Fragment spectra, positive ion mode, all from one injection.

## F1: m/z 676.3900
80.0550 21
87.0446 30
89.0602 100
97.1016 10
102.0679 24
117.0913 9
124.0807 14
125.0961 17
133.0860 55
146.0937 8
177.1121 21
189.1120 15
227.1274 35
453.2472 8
Low-mass fragments fit 133.0860 C6H13O3+, 125.0961 C8H13O+, 117.0913 C6H13O2+, 97.1016 C7H13+, 89.0602 C4H9O2+, 87.0446 C4H7O2+. Tentative formulas, best first: C33H58NO13+ 0.47. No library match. RT 295 s.

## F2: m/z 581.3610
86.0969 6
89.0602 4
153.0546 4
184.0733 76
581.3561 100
Low-mass fragments fit 89.0602 C4H9O2+, 86.0969 C5H12N+. No formula scored well. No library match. RT 208 s.

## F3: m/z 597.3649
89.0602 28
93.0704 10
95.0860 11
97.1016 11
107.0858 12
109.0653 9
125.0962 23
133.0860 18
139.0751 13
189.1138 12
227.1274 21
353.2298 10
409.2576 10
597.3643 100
Low-mass fragments fit 133.0860 C6H13O3+, 125.0962 C8H13O+, 109.0653 C7H9O+, 107.0858 C8H11+, 97.1016 C7H13+, 95.0860 C7H11+, 93.0704 C7H9+, 89.0602 C4H9O2+. No formula scored well. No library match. RT 271 s.

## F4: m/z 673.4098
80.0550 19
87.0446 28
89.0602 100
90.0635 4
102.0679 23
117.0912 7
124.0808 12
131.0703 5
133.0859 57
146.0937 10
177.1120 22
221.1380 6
Low-mass fragments fit 133.0859 C6H13O3+, 131.0703 C6H11O3+, 117.0912 C6H13O2+, 89.0602 C4H9O2+, 87.0446 C4H7O2+. No formula scored well. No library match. RT 236 s.

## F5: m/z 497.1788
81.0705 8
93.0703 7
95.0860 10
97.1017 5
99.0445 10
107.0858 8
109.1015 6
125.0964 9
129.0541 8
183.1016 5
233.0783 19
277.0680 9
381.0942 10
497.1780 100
Low-mass fragments fit 125.0964 C8H13O+, 109.1015 C8H13+, 107.0858 C8H11+, 99.0445 C5H7O2+, 97.1017 C7H13+, 95.0860 C7H11+, 93.0703 C7H9+, 81.0705 C6H9+. No formula scored well. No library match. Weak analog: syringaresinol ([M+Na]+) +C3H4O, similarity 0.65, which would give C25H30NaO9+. RT 289 s.

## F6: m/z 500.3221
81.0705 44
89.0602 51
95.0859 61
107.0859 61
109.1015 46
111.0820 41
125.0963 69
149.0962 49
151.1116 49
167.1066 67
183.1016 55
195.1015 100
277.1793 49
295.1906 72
The ion is C26H46NO8+. This scan alone may not settle the call. RT 292 s.
Peak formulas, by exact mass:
- 295.1906: C17H27O4+
- 277.1793: C17H25O3+
- 195.1015: C11H15O3+
- 183.1016: C10H15O3+
- 167.1066: C10H15O2+
- 151.1116: C10H15O+
- 149.0962: C10H13O+
- 125.0963: C8H13O+
- 109.1015: C8H13+
- 107.0859: C8H11+
- 95.0859: C7H11+
- 89.0602: C4H9O2+
- 81.0705: C6H9+

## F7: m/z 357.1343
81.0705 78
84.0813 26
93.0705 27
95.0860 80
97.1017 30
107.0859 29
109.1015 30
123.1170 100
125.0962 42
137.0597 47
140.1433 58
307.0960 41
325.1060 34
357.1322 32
Low-mass fragments fit 140.1433 C9H18N+, 125.0962 C8H13O+, 123.1170 C9H15+, 109.1015 C8H13+, 107.0859 C8H11+, 97.1017 C7H13+, 95.0860 C7H11+, 93.0705 C7H9+, 84.0813 C5H10N+, 81.0705 C6H9+. No formula scored well. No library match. RT 234 s.

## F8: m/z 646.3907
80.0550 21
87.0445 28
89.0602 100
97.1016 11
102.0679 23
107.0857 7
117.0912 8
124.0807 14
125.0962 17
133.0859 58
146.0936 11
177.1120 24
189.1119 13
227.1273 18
Low-mass fragments fit 133.0859 C6H13O3+, 125.0962 C8H13O+, 117.0912 C6H13O2+, 107.0857 C8H11+, 97.1016 C7H13+, 89.0602 C4H9O2+, 87.0445 C4H7O2+. Tentative formulas, best first: C34H57NNaO9+ 0.10. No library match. RT 296 s.

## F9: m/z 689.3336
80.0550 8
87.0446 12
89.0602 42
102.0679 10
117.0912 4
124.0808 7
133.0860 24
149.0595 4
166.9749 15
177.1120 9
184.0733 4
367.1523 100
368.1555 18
Low-mass fragments fit 133.0860 C6H13O3+, 89.0602 C4H9O2+, 87.0446 C4H7O2+. No formula scored well. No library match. RT 301 s.

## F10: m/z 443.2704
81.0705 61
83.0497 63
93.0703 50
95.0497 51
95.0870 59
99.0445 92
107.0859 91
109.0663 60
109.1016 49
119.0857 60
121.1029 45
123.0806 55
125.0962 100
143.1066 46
Low-mass fragments fit 143.1066 C8H15O2+, 125.0962 C8H13O+, 123.0806 C8H11O+, 119.0857 C9H11+, 109.1016 C8H13+, 107.0859 C8H11+, 99.0445 C5H7O2+, 95.0497 C6H7O+, 93.0703 C7H9+, 83.0497 C5H7O+, 81.0705 C6H9+. No formula scored well. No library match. RT 239 s.

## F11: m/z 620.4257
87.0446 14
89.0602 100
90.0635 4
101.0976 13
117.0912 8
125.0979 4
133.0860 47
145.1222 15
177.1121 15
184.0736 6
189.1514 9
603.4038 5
Low-mass fragments fit 133.0860 C6H13O3+, 117.0912 C6H13O2+, 89.0602 C4H9O2+, 87.0446 C4H7O2+. Tentative formulas, best first: C32H63NO8P+ 0.15. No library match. RT 211 s.

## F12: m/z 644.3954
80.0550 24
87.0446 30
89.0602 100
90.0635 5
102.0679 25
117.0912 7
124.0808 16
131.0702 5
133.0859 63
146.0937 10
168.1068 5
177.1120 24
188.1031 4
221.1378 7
Low-mass fragments fit 133.0859 C6H13O3+, 131.0702 C6H11O3+, 117.0912 C6H13O2+, 89.0602 C4H9O2+, 87.0446 C4H7O2+. No formula scored well. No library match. RT 243 s.

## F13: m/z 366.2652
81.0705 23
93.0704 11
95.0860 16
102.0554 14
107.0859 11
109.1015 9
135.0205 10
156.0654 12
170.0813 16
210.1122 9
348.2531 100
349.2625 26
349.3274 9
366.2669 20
Tentative formulas, best first: C21H36NO4+ 0.85. If right, neutral C21H35NO4, [M+H]+. If C21H36NO4+: fragments: 348.2531 C21H34NO3+, 210.1122 C11H16NO3+, 170.0813 C8H12NO3+, 156.0654 C7H10NO3+, 109.1015 C8H13+, 107.0859 C8H11+, 102.0554 C4H8NO2+, 95.0860 C7H11+, 93.0704 C7H9+, 81.0705 C6H9+. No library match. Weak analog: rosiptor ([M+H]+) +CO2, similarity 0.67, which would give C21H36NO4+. RT 278 s.

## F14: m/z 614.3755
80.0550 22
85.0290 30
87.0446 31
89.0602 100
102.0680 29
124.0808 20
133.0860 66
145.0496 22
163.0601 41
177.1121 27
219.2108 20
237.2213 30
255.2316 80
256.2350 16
C28H56NO13+; most likely C28H52O13 as [M+NH4]+. No structure assigned. This scan alone may not settle the call. RT 247 s.
Peak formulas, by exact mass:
- 255.2316: C16H31O2+
- 237.2213: C16H29O+
- 219.2108: C16H27+
- 177.1121: C8H17O4+
- 163.0601: C6H11O5+
- 145.0496: C6H9O4+
- 133.0860: C6H13O3+
- 89.0602: C4H9O2+
- 87.0446: C4H7O2+
- 85.0290: C4H5O2+

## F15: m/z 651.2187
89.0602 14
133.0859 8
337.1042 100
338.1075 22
Ion formula probably C36H36NaO10+. RT 303 s.
Peak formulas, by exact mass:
- 337.1042: C18H18NaO5+

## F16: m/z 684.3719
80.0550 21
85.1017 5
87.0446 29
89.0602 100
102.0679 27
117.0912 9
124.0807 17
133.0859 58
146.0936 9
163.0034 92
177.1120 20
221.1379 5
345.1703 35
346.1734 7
Low-mass fragments fit 133.0859 C6H13O3+, 117.0912 C6H13O2+, 89.0602 C4H9O2+, 87.0446 C4H7O2+. Tentative formulas, best first: C31H59NO13P+ 0.15. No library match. RT 301 s.

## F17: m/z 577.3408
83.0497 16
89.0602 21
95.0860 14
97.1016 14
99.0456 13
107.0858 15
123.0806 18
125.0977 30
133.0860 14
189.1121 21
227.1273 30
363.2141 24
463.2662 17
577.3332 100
Low-mass fragments fit 133.0860 C6H13O3+, 123.0806 C8H11O+, 107.0858 C8H11+, 97.1016 C7H13+, 95.0860 C7H11+, 89.0602 C4H9O2+, 83.0497 C5H7O+. No formula scored well. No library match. RT 270 s.

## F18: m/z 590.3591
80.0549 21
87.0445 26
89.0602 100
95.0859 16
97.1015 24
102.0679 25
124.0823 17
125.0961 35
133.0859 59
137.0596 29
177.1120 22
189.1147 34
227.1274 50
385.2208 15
Low-mass fragments fit 133.0859 C6H13O3+, 125.0961 C8H13O+, 97.1015 C7H13+, 95.0859 C7H11+, 89.0602 C4H9O2+, 87.0445 C4H7O2+. No formula scored well. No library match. RT 296 s.

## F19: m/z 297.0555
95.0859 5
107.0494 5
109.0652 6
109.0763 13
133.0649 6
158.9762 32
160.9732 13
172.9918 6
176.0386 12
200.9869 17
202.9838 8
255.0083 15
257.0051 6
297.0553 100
Likely imazalil, C=CCOC(Cn1ccnc1)c1ccc(Cl)cc1Cl (C14H14Cl2N2O, [M+H]+). RT 221 s.
Peak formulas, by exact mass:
- 297.0553: C14H15Cl2N2O+ (precursor)
- 255.0083: C11H9Cl2N2O+ (loss of C3H6)
- 200.9869: C9H7Cl2O+ (loss of C5H8N2)
- 176.0386: C11H9Cl+•
- 172.9918: C8H7Cl2+ (loss of C6H8N2O)
- 158.9762: C7H5Cl2+ (loss of C7H10N2O)
- 133.0649: C9H9O+ (loss of C5H6Cl2N2)
- 109.0763: C6H9N2+ (loss of C8H6Cl2O)
- 109.0652: C7H9O+ (loss of C7H6Cl2N2)
- 107.0494: C7H7O+ (loss of C7H8Cl2N2)
- 95.0859: C7H11+
Ranked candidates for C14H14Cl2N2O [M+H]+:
- imazalil, C=CCOC(Cn1ccnc1)c1ccc(Cl)cc1Cl, p=88%
- not listed, p=12%

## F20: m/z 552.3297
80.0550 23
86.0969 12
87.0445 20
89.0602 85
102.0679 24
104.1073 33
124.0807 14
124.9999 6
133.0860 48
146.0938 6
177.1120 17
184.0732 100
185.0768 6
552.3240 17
Tentative formulas, best first: C26H51NO9P+ 0.85. If right, neutral C26H50NO9P, [M+H]+. If C26H51NO9P+: fragment formulas: 184.0732 C5H15NO4P+, 177.1120 C8H17O4+, 133.0860 C6H13O3+, 124.9999 C2H6O4P+, 104.1073 C5H14NO+, 89.0602 C4H9O2+, 87.0445 C4H7O2+, 86.0969 C5H12N+. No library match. RT 235 s.

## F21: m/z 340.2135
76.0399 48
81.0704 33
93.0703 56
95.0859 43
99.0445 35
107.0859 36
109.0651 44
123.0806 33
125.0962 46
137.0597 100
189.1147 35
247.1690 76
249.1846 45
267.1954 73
Ion formula probably C18H30NO5+. RT 186 s.
Peak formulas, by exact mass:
- 267.1954: C16H27O3+ (loss of C2H3NO2)
- 249.1846: C16H25O2+ (loss of C2H5NO3)
- 247.1690: C16H23O2+ (loss of C2H7NO3)
- 189.1147: C12H15NO+•
- 137.0597: C8H9O2+
- 125.0962: C8H13O+
- 123.0806: C8H11O+
- 109.0651: C7H9O+
- 107.0859: C8H11+
- 99.0445: C5H7O2+
- 95.0859: C7H11+
- 93.0703: C7H9+
- 81.0704: C6H9+
- 76.0399: C2H6NO2+

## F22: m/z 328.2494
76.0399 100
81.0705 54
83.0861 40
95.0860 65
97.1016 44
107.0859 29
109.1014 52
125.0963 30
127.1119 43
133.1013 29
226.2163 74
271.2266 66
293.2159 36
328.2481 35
C18H34NO4+; most likely C18H33NO4 as [M+H]+. No structure assigned. Class: Carboxylic acids and derivatives. RT 243 s.
Peak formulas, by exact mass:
- 328.2481: C18H34NO4+ (precursor)
- 271.2266: C16H31O3+ (loss of C2H3NO)
- 226.2163: C14H28NO+ (loss of C4H6O3)
- 133.1013: C10H13+ (loss of C8H21NO4)
- 127.1119: C8H15O+
- 125.0963: C8H13O+
- 109.1014: C8H13+
- 107.0859: C8H11+
- 97.1016: C7H13+
- 95.0860: C7H11+
- 83.0861: C6H11+
- 81.0705: C6H9+
- 76.0399: C2H6NO2+

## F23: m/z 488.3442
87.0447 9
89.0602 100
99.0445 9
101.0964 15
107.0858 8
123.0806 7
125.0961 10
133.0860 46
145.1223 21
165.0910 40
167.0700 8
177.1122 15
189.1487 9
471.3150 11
C22H50NO10+; most likely C22H46O10 as [M+NH4]+. No structure assigned. RT 202 s.
Peak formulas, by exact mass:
- 471.3150: C22H47O10+ (loss of NH3)
- 189.1487: C10H21O3+
- 177.1122: C8H17O4+
- 167.0700: C9H11O3+
- 165.0910: C10H13O2+
- 145.1223: C8H17O2+
- 133.0860: C6H13O3+
- 125.0961: C8H13O+
- 123.0806: C8H11O+
- 107.0858: C8H11+
- 101.0964: C6H13O+
- 99.0445: C5H7O2+
- 89.0602: C4H9O2+
- 87.0447: C4H7O2+
Ranked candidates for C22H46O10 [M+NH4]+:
- CCCCOCCOCCOCCOCCOCCOCCOCCOCCOCCO, p=38%
- CC(C)COCCOCCOCCOCCOCCOCCOCCOCCOCCO, p=4%
- CCC(C)OCCOCCOCCOCCOCCOCCOCCOCCOCCO, p=3%
- not listed, p=55%

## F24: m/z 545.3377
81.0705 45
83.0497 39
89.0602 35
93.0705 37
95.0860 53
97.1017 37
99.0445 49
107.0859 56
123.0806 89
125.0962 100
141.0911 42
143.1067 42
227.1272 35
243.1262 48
Low-mass fragments fit 143.1067 C8H15O2+, 141.0911 C8H13O2+, 125.0962 C8H13O+, 123.0806 C8H11O+, 107.0859 C8H11+, 99.0445 C5H7O2+, 97.1017 C7H13+, 95.0860 C7H11+, 93.0705 C7H9+, 89.0602 C4H9O2+, 83.0497 C5H7O+, 81.0705 C6H9+. No formula scored well. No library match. RT 274 s.

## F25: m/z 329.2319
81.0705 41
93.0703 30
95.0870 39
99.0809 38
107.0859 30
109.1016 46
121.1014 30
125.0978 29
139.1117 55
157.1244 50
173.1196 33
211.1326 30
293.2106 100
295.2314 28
C18H33O5+; most likely C18H32O5 as [M+H]+. No structure assigned. RT 247 s.
Peak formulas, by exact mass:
- 293.2106: C18H29O3+ (loss of 2 H2O)
- 211.1326: C12H19O3+ (loss of C6H14O2)
- 139.1117: C9H15O+ (loss of C9H18O4)
- 121.1014: C9H13+
- 109.1016: C8H13+
- 107.0859: C8H11+
- 99.0809: C6H11O+
- 93.0703: C7H9+
- 81.0705: C6H9+

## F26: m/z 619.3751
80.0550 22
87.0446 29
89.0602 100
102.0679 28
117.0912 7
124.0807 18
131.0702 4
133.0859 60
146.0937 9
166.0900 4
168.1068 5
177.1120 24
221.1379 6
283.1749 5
Low-mass fragments fit 133.0859 C6H13O3+, 117.0912 C6H13O2+, 89.0602 C4H9O2+, 87.0446 C4H7O2+. No formula scored well. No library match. RT 242 s.

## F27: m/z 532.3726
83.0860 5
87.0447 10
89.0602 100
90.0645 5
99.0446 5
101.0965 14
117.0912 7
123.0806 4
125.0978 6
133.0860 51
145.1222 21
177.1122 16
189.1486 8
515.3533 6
Low-mass fragments fit 145.1222 C8H17O2+, 133.0860 C6H13O3+, 117.0912 C6H13O2+, 101.0965 C6H13O+, 99.0446 C5H7O2+, 89.0602 C4H9O2+, 87.0447 C4H7O2+. Tentative formulas, best first: C26H56NNaO6P+ 0.13. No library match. RT 205 s.

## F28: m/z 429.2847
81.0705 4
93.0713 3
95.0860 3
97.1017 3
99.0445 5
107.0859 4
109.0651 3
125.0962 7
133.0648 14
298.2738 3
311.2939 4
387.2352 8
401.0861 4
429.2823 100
Ion formula probably C23H41O7+. May be an in-source fragment. RT 274 s.
Peak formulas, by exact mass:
- 429.2823: C23H41O7+ (precursor)
- 311.2939: C20H39O2+ (loss of C3H2O5)
- 133.0648: C9H9O+
- 125.0962: C8H13O+
- 109.0651: C7H9O+
- 107.0859: C8H11+
- 99.0445: C5H7O2+
- 97.1017: C7H13+
- 95.0860: C7H11+
- 81.0705: C6H9+

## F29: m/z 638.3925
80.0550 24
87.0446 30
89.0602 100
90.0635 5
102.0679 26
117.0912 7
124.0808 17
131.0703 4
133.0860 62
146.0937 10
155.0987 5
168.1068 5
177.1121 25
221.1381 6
C27H60NO15+; most likely C27H56O15 as [M+NH4]+. No structure assigned. RT 239 s.
Peak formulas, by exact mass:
- 221.1381: C10H21O5+
- 177.1121: C8H17O4+
- 133.0860: C6H13O3+
- 131.0703: C6H11O3+
- 117.0912: C6H13O2+
- 89.0602: C4H9O2+
- 87.0446: C4H7O2+
Ranked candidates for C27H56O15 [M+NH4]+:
- OCCOCCOCCOCCOCCOCCOCC(O)COCCOCCOCCOCCOCCOCCO (in silico), p=11%
- COC(O)COCCOCCOCCOCCOCCOCCOCCOCCOCCOCCOCCOCCO, p=4%
- not listed, p=85%

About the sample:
Sample origin: Homo sapiens
MS platform: Q Exactive
Preparation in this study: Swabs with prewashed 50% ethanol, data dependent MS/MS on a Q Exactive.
Extract: 50% ethanol swab
Material: skin or object surface swab
Data set: MS Group 4 Person 4.1 through 4.4
